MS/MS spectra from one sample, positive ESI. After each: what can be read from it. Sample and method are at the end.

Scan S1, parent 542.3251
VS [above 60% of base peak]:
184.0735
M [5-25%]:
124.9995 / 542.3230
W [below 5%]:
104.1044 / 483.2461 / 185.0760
Peaks explained: 184.0735 C5H15NO4P+, 124.9995 C2H6O4P+. Probably LPC 20:5, C28H48NO7P, as [M+H]+. (p = 0.82). tR 7.5 min.

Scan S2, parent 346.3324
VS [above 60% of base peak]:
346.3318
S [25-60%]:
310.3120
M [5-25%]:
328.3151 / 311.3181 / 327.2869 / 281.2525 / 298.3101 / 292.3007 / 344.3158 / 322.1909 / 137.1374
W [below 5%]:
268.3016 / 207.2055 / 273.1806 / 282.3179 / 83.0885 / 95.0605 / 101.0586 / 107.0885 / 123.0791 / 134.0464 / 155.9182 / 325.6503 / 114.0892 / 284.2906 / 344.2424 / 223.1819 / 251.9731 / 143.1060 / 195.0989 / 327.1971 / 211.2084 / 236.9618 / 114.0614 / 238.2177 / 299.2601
Mass differences fit 3 H2O to 292.3007. Best ion formula, uncertain: C20H44NO3+. tR 7.5 min.

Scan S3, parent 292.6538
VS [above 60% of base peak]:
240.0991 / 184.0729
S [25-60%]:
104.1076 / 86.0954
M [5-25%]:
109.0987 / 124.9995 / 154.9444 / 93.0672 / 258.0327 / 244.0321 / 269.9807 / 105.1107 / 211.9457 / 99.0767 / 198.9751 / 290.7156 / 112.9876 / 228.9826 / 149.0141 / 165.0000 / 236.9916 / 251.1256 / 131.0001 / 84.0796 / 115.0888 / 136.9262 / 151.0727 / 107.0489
Small ions: 86.0954 C5H12N+. No formula scored well. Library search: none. tR 7.5 min.

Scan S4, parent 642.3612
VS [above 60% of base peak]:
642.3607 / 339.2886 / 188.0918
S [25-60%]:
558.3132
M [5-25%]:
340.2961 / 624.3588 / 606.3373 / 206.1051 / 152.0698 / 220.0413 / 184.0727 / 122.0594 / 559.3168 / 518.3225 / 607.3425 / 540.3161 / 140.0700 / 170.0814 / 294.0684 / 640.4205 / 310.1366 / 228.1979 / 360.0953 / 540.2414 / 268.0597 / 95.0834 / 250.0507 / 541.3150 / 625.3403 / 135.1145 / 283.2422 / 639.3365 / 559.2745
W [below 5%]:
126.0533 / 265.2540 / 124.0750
Mass differences fit 2 H2O to 606.3373. Small ions: 170.0814 C8H12NO3+. No formula scored well. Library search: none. tR 7.5 min.

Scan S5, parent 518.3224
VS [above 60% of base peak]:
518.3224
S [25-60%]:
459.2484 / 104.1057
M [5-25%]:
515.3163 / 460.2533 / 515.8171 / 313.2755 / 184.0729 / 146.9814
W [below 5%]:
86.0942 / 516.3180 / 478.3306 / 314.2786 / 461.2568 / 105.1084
Mass differences fit C3H9N to 459.2484. Tentatively the lipid LPC 16:0 (C24H50NO7P, [M+Na]+). (p = 0.68). tR 7.6 min.

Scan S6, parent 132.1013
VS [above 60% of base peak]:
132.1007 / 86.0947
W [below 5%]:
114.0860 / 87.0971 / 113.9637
Mass differences fit CH2O2 to 86.0947. Ion formula C6H14NO2+; adduct and structure open. A better scan would help confirm this. tR 7.6 min.

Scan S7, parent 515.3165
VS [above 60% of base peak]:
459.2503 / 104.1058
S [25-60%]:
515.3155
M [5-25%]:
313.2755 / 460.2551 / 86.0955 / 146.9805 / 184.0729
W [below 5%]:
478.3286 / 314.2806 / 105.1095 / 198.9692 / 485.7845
Mass differences fit C4H8 to 459.2503. Small ions: 86.0955 C5H12N+. No formula scored well. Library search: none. tR 7.6 min.

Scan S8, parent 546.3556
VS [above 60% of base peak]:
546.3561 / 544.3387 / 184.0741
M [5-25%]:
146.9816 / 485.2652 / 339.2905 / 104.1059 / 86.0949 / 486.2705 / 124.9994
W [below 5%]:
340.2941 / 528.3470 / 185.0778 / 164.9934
Ion formula C28H53NO7P+; adduct and structure open. tR 7.6 min.

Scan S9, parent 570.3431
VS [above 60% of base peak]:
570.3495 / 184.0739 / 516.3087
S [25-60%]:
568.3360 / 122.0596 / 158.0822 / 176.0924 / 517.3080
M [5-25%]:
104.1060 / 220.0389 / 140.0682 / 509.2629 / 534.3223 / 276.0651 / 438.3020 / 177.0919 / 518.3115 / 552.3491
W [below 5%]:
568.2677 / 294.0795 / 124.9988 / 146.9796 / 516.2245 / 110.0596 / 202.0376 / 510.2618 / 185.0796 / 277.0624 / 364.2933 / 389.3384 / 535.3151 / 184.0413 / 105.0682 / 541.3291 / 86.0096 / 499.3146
Mass differences fit 2 H2O to 534.3223, 3 H2O to 516.3087. Small ions: 104.1060 C5H14NO+. Often a marker: 104.1060 (choline); isomers are possible. No formula scored well. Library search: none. tR 7.7 min.

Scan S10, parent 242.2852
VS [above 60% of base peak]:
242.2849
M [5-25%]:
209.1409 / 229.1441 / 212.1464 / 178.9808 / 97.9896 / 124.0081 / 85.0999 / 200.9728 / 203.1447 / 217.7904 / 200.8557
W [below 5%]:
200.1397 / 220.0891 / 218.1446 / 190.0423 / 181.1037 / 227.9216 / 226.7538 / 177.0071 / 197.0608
Best ion formula, uncertain: C16H36N+. tR 7.7 min.

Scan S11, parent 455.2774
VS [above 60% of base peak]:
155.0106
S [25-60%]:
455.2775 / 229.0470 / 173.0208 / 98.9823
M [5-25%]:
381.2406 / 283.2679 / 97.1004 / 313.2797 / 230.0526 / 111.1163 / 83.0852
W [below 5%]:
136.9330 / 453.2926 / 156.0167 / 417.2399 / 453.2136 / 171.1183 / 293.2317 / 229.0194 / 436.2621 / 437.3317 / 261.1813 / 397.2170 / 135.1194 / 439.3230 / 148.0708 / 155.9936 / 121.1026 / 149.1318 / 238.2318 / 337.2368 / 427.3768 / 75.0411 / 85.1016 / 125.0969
Main product ions: 381.2406 C18H38O6P+, 229.0470 C6H14O7P+, 173.0208 C3H10O6P+, 155.0106 C3H8O5P+. Tentatively the lipid LPG O-15:1 (C21H43O8P, [M+H]+). (p = 0.64). tR 7.7 min.

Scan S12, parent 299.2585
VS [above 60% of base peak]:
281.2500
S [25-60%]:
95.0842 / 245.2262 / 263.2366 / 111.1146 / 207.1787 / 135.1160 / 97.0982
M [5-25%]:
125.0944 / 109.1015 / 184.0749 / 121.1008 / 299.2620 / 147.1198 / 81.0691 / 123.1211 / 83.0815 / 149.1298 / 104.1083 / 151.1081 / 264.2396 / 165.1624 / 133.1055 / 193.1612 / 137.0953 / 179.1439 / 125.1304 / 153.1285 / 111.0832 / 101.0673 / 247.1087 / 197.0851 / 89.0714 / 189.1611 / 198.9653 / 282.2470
Mass differences fit 2 H2O to 263.2366, 3 H2O to 245.2262. Ion formula C18H35O3+; adduct and structure open. tR 7.7 min.

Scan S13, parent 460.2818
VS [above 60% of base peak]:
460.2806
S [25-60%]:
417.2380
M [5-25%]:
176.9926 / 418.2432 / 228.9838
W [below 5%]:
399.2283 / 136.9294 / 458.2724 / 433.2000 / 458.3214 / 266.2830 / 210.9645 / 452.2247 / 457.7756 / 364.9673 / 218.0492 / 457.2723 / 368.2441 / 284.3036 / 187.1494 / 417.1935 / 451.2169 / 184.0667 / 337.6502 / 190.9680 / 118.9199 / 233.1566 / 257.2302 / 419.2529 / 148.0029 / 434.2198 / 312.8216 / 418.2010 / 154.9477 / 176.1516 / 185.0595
Tentatively the lipid LPE O-16:1 (C21H44NO6P, [M+Na]+). A better scan would help confirm this. (p = 0.54). tR 7.8 min.

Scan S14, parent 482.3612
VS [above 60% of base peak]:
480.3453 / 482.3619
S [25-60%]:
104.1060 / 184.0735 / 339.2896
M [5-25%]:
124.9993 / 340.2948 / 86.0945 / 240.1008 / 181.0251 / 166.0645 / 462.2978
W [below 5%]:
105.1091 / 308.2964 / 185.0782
Probably LPC O-16:0, C24H52NO6P, as [M+H]+. (p = 0.74). tR 7.8 min.

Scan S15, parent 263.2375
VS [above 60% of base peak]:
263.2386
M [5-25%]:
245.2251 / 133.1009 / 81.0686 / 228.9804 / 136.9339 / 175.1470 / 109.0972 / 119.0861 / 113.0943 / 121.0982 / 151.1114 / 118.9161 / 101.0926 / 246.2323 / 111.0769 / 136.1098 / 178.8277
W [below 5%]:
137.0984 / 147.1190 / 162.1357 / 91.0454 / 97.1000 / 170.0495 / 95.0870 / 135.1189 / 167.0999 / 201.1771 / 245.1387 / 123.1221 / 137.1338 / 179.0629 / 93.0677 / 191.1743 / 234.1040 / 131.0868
Mass differences fit H2O to 245.2251. Small ions: 133.1009 C10H13+, 119.0861 C9H11+. No formula scored well. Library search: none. tR 7.9 min.

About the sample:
Species: Mus musculus
Mass spectrometer: maXis
Run details: extract: ethanol-water (9:1); time: 11 months; material: feces; health: no IgA; antibiotics: none; method: reverse phase C18, ESI positive, maXis Impact HD; genotype: Iga knockout; treatment: normal chow diet; strain: C57Bl/6
Dataset: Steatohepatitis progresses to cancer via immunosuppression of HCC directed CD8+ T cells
